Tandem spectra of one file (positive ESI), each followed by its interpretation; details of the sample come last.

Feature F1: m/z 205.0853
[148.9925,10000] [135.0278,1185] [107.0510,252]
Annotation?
Composition C12H13O3+; not identified further. This scan alone may not settle the call. Much of the strong signal is not assigned to this ion. It comes off at 28.9 min.

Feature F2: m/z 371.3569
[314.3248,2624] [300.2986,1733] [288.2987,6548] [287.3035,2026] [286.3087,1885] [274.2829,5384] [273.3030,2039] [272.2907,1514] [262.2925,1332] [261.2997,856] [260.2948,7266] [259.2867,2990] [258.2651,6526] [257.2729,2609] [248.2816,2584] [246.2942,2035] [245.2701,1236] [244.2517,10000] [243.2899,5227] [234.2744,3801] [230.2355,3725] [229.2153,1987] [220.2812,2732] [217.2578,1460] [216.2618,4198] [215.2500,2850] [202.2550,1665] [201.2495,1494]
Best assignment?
Ion formula probably C27H45+. The selected precursor is its M+2 isotope peak. It comes off at 29.0 min.

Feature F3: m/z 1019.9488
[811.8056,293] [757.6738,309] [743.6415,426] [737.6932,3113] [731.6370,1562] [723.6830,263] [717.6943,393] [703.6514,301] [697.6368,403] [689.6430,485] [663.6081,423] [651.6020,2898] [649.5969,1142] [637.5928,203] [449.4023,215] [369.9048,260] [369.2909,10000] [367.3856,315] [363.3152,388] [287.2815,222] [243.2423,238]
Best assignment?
Ion formula probably C72H123O2+. This scan alone may not settle the call. Much of the strong signal is not assigned to this ion. It comes off at 29.0 min.

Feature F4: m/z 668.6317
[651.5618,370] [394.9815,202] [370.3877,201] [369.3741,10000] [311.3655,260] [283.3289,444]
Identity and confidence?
Composition C45H82NO2+; not identified further. This scan alone may not settle the call. It comes off at 29.1 min.

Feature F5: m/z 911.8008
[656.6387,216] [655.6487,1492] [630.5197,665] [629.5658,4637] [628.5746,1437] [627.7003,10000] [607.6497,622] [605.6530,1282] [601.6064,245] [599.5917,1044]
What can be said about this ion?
Composition C57H108NaO6+; not identified further. This scan alone may not settle the call. It comes off at 29.2 min.

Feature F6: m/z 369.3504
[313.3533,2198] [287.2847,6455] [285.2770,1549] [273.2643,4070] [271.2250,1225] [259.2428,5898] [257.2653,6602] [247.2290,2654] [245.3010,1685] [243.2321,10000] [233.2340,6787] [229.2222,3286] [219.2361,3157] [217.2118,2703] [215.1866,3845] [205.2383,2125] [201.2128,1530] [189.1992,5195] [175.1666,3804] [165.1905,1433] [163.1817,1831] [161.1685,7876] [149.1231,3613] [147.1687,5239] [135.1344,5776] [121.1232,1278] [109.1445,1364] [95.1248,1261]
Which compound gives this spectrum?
Ion formula probably C27H45+. This scan alone may not settle the call. Much of the strong signal is not assigned to this ion. It comes off at 29.2 min.

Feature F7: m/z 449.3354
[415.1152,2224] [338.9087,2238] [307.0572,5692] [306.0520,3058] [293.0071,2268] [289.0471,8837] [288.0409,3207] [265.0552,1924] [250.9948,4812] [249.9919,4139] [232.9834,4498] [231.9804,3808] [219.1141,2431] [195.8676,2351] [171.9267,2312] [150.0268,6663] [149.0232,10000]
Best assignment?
Ion formula probably C26H45N2O4+. This scan alone may not settle the call. It comes off at 29.3 min.

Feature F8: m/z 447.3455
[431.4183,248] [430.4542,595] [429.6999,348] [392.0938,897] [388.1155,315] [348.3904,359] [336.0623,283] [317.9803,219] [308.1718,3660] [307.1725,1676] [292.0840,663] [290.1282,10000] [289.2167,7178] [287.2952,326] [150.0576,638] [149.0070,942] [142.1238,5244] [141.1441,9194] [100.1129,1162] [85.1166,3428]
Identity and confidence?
Ion formula probably C28H47O4+. Much of the strong signal is not assigned to this ion. It comes off at 29.4 min.

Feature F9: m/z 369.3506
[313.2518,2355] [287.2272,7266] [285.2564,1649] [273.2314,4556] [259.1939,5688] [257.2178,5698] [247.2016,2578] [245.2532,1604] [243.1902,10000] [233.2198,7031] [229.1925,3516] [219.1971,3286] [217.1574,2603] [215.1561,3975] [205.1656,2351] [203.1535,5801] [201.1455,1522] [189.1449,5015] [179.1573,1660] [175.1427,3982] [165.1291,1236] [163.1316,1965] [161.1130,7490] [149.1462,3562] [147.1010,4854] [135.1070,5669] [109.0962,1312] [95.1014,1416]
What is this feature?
Ion formula probably C27H45+. This scan alone may not settle the call. Much of the strong signal is not assigned to this ion. It comes off at 29.4 min.

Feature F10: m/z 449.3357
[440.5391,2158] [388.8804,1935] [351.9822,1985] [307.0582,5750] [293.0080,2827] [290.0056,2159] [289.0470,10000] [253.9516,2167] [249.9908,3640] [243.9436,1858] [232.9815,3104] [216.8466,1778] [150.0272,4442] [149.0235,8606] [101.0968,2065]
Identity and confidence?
Ion formula probably C26H45N2O4+. This scan alone may not settle the call. It comes off at 29.6 min.

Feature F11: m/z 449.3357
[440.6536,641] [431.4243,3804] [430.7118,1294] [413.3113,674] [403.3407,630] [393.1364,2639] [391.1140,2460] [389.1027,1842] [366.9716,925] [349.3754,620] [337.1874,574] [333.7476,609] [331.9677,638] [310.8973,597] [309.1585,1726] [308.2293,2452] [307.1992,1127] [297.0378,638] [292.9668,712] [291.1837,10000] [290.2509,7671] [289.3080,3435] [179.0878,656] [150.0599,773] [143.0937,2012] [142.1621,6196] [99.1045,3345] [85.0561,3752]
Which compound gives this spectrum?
Ion formula probably C26H45N2O4+. Much of the strong signal is not assigned to this ion. It comes off at 29.6 min.

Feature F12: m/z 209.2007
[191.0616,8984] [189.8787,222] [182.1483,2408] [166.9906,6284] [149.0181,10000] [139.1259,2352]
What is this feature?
Composition C13H25N2+; not identified further. This scan alone may not settle the call. Much of the strong signal is not assigned to this ion. It comes off at 29.6 min.

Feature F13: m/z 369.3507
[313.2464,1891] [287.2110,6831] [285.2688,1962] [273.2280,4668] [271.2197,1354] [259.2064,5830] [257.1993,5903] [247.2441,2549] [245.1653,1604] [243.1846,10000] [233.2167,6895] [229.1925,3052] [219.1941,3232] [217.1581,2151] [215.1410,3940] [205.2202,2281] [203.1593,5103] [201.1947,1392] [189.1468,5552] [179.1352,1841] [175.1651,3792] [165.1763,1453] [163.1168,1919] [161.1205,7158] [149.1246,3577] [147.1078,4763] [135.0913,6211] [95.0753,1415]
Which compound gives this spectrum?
Composition C27H45+; not identified further. This scan alone may not settle the call. Much of the strong signal is not assigned to this ion. It comes off at 29.6 min.

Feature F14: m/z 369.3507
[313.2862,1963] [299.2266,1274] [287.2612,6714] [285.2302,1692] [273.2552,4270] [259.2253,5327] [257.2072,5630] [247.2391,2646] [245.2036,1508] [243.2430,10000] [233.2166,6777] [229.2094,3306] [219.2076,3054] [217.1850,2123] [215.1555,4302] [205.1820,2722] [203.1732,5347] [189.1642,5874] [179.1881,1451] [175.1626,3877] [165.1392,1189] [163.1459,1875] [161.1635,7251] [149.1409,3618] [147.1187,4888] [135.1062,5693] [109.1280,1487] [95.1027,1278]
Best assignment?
Ion formula probably C27H45+. This scan alone may not settle the call. Much of the strong signal is not assigned to this ion. It comes off at 29.8 min.

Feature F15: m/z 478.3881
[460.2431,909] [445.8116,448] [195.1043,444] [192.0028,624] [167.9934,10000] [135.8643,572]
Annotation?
Ion formula probably C29H52NO4+. This scan alone may not settle the call. It comes off at 29.9 min.

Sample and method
Species: Homo sapiens
Extract: modified Folch chloroform/methanol
Method: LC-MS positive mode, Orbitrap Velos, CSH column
Material: plasma
Dataset: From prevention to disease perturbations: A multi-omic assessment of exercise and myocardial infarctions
